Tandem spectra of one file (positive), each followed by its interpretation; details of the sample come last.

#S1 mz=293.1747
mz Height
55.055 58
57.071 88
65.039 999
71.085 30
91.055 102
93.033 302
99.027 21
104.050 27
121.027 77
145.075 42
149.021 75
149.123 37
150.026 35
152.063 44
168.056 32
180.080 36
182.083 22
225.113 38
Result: C17H25O4+; most likely C17H24O4 as [M+H]+. No structure assigned. Likely class: Benzene and substituted derivatives. A better scan would help confirm this. It comes off at 9.6 min.
Peak formulas, by exact mass: 55.055 C4H7+; 65.039 C5H5+; 91.055 C7H7+; 93.033 C6H5O+
Ranked candidates for C17H24O4 [M+H]+: monoisononyl phthalate, CC(C)CCCCCCOC(=O)c1ccccc1C(=O)O: 11%; 2-nonoxycarbonylbenzoic acid, CCCCCCCCCOC(=O)c1ccccc1C(=O)O: 7%; something else: 82%

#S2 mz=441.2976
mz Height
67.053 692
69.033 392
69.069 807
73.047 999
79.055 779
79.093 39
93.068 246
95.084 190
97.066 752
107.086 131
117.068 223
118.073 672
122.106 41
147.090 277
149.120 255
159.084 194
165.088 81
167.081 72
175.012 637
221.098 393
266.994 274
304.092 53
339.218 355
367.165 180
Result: Composition C26H42NaO4+; not identified further. A better scan would help confirm this. Much of the strong signal is not assigned to this ion. It comes off at 9.6 min.

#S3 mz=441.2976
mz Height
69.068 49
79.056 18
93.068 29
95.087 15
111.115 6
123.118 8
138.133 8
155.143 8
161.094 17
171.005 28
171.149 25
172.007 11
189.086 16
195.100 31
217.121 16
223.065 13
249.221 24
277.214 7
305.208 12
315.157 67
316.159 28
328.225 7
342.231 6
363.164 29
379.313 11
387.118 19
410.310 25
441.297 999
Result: Tentatively Diisononyl phthalate, CC(C)CCCCCCOC(=O)c1ccccc1C(=O)OCCCCCCC(C)C or a related isomer (C26H42O4, [M+Na]+). It comes off at 9.6 min.

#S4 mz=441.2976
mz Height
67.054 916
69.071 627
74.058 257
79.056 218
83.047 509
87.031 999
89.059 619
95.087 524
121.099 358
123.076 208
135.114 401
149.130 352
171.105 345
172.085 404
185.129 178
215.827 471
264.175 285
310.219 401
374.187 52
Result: Composition C26H42NaO4+; not identified further. Likely class: Benzene and substituted derivatives. A better scan would help confirm this. It comes off at 9.6 min.
Peak formulas, by exact mass: 67.054 C5H7+; 69.071 C5H9+; 83.047 C3H8NaO+; 172.085 C10H13NaO+•

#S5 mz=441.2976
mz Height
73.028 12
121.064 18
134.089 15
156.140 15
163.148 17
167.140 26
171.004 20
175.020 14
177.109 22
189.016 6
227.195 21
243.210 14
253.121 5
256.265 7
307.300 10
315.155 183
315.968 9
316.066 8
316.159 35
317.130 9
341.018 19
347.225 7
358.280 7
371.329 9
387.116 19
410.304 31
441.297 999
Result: Tentatively Diisononyl phthalate, CC(C)CCCCCCOC(=O)c1ccccc1C(=O)OCCCCCCC(C)C or a related isomer (C26H42O4, [M+Na]+). Likely class: Benzene and substituted derivatives. It comes off at 9.6 min.
Peak formulas, by exact mass: 73.028 C3H5O2+; 121.064 C8H9O+; 163.148 C12H19+; 167.140 C9H20NaO+; 307.300 C21H39O+; 315.155 C17H24NaO4+; 441.297 precursor
Ranked candidates for C26H42O4 [M+Na]+: Diisononyl phthalate, CC(C)CCCCCCOC(=O)c1ccccc1C(=O)OCCCCCCC(C)C: 32%; CCCCC(CC)CCOC(=O)c1ccccc1C(=O)OCC(C)CCC(C)CC: 5%; Bis(3,5,5-trimethylhexyl) phthalate, CC(CCOC(=O)c1ccccc1C(=O)OCCC(C)CC(C)(C)C)CC(C)(C)C: 4%; Dinonyl phthalate, CCCCCCCCCOC(=O)c1ccccc1C(=O)OCCCCCCCCC: 4%; CCCCC(CC)CCOC(=O)c1ccccc1C(=O)OCCCCCC(C)CC: 4%; something else: 51%

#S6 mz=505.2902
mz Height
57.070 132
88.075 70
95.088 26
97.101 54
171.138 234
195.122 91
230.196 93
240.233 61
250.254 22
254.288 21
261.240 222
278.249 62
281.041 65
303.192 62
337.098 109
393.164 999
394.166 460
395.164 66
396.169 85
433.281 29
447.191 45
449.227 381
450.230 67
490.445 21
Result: Tentative formulas, best first: C27H41N2O7+ (score 0.18, explains 61%). Mass differences fit C4H8 to 449.227. By mass alone: 171.138 C10H19O2+, 97.101 C7H13+, 88.075 C4H10NO+, 57.070 C4H9+. It comes off at 9.6 min.

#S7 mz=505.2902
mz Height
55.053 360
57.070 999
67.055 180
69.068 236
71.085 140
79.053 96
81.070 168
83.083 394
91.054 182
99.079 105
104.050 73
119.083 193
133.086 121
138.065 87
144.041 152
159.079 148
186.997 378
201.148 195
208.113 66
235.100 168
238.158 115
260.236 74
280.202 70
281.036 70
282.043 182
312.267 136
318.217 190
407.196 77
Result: By mass alone: 133.086 C6H13O3+, 104.050 C7H6N+, 91.054 C7H7+, 81.070 C6H9+, 79.053 C6H7+, 71.085 C5H11+, 67.055 C5H7+, 57.070 C4H9+, 55.053 C4H7+. It comes off at 9.6 min.

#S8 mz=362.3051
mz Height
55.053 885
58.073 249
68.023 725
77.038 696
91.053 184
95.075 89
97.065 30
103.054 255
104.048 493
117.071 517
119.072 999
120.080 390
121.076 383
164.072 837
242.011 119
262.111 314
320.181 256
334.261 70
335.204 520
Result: By mass alone: 121.076 C7H9N2+, 120.080 C8H10N+, 103.054 C8H7+, 77.038 C6H5+. It comes off at 9.6 min.

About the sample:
Organism or sample type: Tunicata
Instrument: 6545 Q-TOF LC/MS
Preparation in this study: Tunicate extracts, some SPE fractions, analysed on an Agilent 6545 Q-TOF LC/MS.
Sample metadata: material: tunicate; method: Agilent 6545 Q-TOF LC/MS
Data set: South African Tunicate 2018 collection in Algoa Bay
